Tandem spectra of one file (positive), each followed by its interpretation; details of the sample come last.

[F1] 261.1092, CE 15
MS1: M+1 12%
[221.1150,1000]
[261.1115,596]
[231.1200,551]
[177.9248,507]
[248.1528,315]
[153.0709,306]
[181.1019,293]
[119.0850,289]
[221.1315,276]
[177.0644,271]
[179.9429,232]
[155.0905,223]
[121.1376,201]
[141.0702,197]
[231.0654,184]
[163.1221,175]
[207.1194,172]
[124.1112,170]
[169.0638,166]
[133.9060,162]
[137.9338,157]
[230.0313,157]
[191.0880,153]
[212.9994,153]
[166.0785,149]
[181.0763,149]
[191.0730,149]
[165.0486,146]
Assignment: Ion formula probably C13H18NaO4+. Some main peaks are unassigned, so the spectrum may be mixed. tR 7.2 min.

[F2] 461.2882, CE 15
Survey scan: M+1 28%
[461.2895,1000] = precursor
[119.0859,47] = C9H11+
[131.0864,33] = C10H11+
[147.1174,32] = C11H15+
[199.1474,30]
[161.1331,29] = C12H17+
[126.0213,29]
[105.0704,27] = C8H9+
[159.1173,24] = C12H15+
[143.0861,23] = C11H11+
[267.1743,23] = C19H23O+
[157.1017,20] = C12H13+
[145.0999,20]
[321.2594,20] = C24H33+
[173.1339,20]
[185.1311,20]
[109.0650,19] = C7H9O+
[209.1325,19] = C16H17+
[211.1473,19]
[225.1640,18] = C17H21+
[117.0697,18] = C9H9+
[107.0849,18] = C8H11+
[133.1007,17] = C10H13+
[337.2521,16] = C24H33O+
[93.0705,16] = C7H9+
[183.1167,16] = C14H15+
[201.1655,16]
[339.2670,15]
Assignment: C27H41O6+; most likely C27H40O6 as [M+H]+. No structure assigned. This scan alone may not settle the call. tR 7.1 min.

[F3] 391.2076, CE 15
[355.2618,1000]
[159.1169,524] = C12H15+
[105.0698,424] = C8H9+
[356.2660,404]
[145.1007,302] = C11H13+
[373.2735,289]
[147.1168,246] = C11H15+
[337.2519,234]
[133.1011,202] = C10H13+
[131.0857,192] = C10H11+
[91.0544,177] = C7H7+
[173.1332,162] = C13H17+
[157.1008,159] = C12H13+
[213.1640,155] = C16H21+
[119.0861,148] = C9H11+
[171.1161,146]
[143.0855,141] = C11H11+
[107.0855,139] = C8H11+
[187.1483,133] = C14H19+
[117.0703,119] = C9H9+
[160.1195,103]
[93.0705,98] = C7H9+
[199.1504,98]
[161.1303,93]
[199.1441,88]
[177.1270,74] = C12H17O+
[81.0702,73] = C6H9+
[338.2546,73]
Assignment: Ion formula probably C20H32NaO6+. This scan alone may not settle the call. The spectrum may be mixed. tR 7.3 min.

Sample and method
Mass spectrometer: Waters SYNAPT G2-S
